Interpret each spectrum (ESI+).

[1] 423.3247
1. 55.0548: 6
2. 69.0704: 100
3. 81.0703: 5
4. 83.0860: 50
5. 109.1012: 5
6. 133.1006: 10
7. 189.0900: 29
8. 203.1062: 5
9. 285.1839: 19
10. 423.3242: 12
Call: Likely formula C29H42O2 ([M+H]+, ion C29H43O2+). Likely class: Steroids and steroid derivatives. Confidence 0.73. Eluted at 776 s.
Structure candidates for C29H42O2 [M+H]+, most likely first: CCC(C=CC(C)C1CCC2C3=CC(=O)C4=CC(=O)CCC4(C)C3CCC21C)C(C)C: 0.15 | CCC(C=CC(C)C1CCC2C3=C(CCC21C)C1(C)CCC(=O)CC1=CC3=O)C(C)C (in silico): 0.05 | not listed: 0.80

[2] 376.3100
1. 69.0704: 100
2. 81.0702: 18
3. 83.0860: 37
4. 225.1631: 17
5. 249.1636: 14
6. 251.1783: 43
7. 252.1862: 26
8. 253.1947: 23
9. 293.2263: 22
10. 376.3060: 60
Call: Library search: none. Formula: undetermined. Fragments with one fitting formula: 83.0860 C6H11+, 81.0702 C6H9+, 69.0704 C5H9+. Eluted at 783 s.

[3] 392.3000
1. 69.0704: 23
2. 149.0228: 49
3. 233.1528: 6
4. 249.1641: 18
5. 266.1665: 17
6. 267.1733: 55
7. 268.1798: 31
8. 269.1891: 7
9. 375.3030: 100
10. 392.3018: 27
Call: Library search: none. Formula: undetermined. Fragments with one fitting formula: 69.0704 C5H9+. Eluted at 784 s.

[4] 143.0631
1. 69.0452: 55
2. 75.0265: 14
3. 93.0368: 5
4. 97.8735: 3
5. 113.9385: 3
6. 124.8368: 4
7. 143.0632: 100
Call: Fragment formulas: 75.0265 C3H7S+, 69.0452 C3H5N2+. Likely formula C6H10N2S ([M+H]+, ion C6H11N2S+). Likely class: Azoles. Confidence 0.87. Eluted at 793 s.
Structure candidates for C6H10N2S [M+H]+, most likely first: 3-imidazol-1-ylpropane-1-thiol, SCCCn1ccnc1: 0.48 | 1-imidazol-1-ylpropane-2-thiol, CC(S)Cn1ccnc1: 0.03 | not listed: 0.49

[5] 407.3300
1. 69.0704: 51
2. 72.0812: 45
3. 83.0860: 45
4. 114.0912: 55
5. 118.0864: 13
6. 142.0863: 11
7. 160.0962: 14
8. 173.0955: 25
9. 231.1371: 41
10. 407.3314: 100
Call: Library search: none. Formula: undetermined. Fragments with one fitting formula: 118.0864 C5H12NO2+, 114.0912 C6H12NO+, 83.0860 C6H11+, 72.0812 C4H10N+, 69.0704 C5H9+. Eluted at 797 s.

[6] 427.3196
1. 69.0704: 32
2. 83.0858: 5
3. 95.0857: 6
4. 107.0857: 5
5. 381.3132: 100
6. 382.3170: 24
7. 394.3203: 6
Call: Likely formula C28H42O3 ([M+H]+, ion C28H43O3+). Confidence 0.80. Eluted at 808 s.

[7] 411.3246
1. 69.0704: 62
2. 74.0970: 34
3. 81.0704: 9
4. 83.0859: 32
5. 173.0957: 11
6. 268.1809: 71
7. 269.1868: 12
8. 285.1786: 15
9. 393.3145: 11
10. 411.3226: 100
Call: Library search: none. Formula: undetermined. Mass differences fit H2O to 393.3145. Fragments with one fitting formula: 83.0859 C6H11+, 81.0704 C6H9+, 74.0970 C4H12N+, 69.0704 C5H9+. Eluted at 812 s.

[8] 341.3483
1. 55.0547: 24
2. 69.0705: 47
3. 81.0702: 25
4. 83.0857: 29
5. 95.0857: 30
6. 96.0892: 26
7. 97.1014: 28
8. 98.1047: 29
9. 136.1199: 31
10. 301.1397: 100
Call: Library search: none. Formula: undetermined. Fragments with one fitting formula: 97.1014 C7H13+, 95.0857 C7H11+, 83.0857 C6H11+, 81.0702 C6H9+, 69.0705 C5H9+. Eluted at 818 s.

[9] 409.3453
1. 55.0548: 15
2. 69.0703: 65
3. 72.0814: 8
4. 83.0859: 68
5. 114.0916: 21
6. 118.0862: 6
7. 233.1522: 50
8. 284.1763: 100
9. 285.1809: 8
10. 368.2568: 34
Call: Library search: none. Formula: undetermined. Fragments with one fitting formula: 114.0916 C6H12NO+, 83.0859 C6H11+, 72.0814 C4H10N+, 69.0703 C5H9+, 55.0548 C4H7+. Eluted at 824 s.

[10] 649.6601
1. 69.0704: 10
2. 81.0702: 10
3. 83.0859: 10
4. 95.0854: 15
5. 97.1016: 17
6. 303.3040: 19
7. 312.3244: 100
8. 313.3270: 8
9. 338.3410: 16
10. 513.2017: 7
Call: Best ion formula, uncertain: C42H85N2O2+. This scan alone may not settle the call. Confidence 0.62. Eluted at 826 s.

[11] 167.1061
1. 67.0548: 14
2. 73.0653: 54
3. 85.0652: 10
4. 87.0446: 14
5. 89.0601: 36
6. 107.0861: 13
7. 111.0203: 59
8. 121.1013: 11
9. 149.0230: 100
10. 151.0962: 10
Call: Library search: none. Formula: undetermined. Mass differences fit CH2O2 to 121.1013, C2H4O2 to 107.0861, C6H6 to 89.0601. Fragments with one fitting formula: 107.0861 C8H11+, 89.0601 C4H9O2+, 87.0446 C4H7O2+, 73.0653 C4H9O+, 67.0548 C5H7+. Often a marker: 89.0601 (polyethylene glycol unit); isomers are possible. Eluted at 833 s.

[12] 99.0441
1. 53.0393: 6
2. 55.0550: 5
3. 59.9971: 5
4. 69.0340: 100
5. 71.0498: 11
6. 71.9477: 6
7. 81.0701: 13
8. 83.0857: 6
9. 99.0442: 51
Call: Main product ions: 71.0498 C4H7O+, 69.0340 C4H5O+. Best ion formula, uncertain: C5H7O2+. Confidence 0.62. Eluted at 833 s.

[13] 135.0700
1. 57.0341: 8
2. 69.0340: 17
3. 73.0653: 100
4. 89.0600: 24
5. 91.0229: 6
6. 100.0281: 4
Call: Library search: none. Formula: undetermined. Fragments with one fitting formula: 73.0653 C4H9O+, 69.0340 C4H5O+. Eluted at 859 s.

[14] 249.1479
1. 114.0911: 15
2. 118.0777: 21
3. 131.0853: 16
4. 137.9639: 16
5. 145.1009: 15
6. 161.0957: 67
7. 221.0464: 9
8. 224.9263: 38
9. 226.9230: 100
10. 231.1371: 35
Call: Assigned ions: 231.1371 C15H19O2+, 161.0957 C11H13O+. Likely formula C15H20O3 ([M+H]+, ion C15H21O3+). Much of the strong signal is not assigned to this ion. Eluted at 862 s.

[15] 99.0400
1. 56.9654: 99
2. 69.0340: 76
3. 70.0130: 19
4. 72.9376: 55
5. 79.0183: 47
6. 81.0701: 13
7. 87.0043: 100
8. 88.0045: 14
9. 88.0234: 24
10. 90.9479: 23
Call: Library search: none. Formula: undetermined. Eluted at 874 s.

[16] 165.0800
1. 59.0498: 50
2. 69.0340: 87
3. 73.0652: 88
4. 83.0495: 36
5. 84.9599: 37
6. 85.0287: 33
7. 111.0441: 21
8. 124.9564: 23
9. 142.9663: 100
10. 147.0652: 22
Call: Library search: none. Formula: undetermined. Fragments with one fitting formula: 111.0441 C6H7O2+, 73.0652 C4H9O+, 59.0498 C3H7O+. Eluted at 885 s.

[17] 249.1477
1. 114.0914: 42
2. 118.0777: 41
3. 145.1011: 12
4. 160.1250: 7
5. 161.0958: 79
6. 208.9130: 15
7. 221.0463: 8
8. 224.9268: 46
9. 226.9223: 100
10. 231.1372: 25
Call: Assigned ions: 231.1372 C15H19O2+, 161.0958 C11H13O+, 145.1011 C11H13+. Likely formula C15H20O3 ([M+H]+, ion C15H21O3+). Much of the strong signal is not assigned to this ion. Eluted at 885 s.

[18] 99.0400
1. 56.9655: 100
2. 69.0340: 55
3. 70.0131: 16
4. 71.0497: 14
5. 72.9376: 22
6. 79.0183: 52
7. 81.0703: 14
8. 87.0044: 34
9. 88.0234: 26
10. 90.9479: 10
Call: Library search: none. Formula: undetermined. Eluted at 900 s.

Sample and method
The study covers: Bacteria, Fungi
Mass spectrometer: Q Exactive Plus
Preparation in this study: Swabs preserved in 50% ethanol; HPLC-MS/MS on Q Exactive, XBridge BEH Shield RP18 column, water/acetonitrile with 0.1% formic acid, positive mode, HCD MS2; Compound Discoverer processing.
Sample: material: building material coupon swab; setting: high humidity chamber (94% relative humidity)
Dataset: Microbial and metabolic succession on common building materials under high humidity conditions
